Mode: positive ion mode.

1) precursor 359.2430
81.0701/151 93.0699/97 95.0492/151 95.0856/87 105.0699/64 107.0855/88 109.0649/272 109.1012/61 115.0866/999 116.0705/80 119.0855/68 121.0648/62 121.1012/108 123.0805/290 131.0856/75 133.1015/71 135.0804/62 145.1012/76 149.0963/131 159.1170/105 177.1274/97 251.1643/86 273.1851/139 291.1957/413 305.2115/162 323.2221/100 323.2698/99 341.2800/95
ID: Likely formula C19H34O6 ([M+H]+, ion C19H35O6+). Class: Fatty Acyls. A better scan would help confirm this. Estimated probability 0.91. Retention time: 8.3 min.
Peak formulas, by exact mass: m/z 323.2221 C19H31O4+ (2 H2O lost); m/z 305.2115 C19H29O3+ (3 H2O lost); m/z 291.1957 C18H27O3+ (CH8O3 lost); m/z 273.1851 C18H25O2+ (CH10O4 lost); m/z 177.1274 C12H17O+; m/z 159.1170 C12H15+; m/z 149.0963 C10H13O+; m/z 145.1012 C11H13+; m/z 135.0804 C9H11O+; m/z 133.1015 C10H13+; m/z 131.0856 C10H11+; m/z 123.0805 C8H11O+; m/z 121.1012 C9H13+; m/z 121.0648 C8H9O+; m/z 119.0855 C9H11+; m/z 109.1012 C8H13+; m/z 109.0649 C7H9O+; m/z 107.0855 C8H11+; m/z 105.0699 C8H9+; m/z 95.0856 C7H11+; m/z 95.0492 C6H7O+; m/z 93.0699 C7H9+; m/z 81.0701 C6H9+

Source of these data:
Source given for the study: environmental samples
Acquired on: Q Exactive
Study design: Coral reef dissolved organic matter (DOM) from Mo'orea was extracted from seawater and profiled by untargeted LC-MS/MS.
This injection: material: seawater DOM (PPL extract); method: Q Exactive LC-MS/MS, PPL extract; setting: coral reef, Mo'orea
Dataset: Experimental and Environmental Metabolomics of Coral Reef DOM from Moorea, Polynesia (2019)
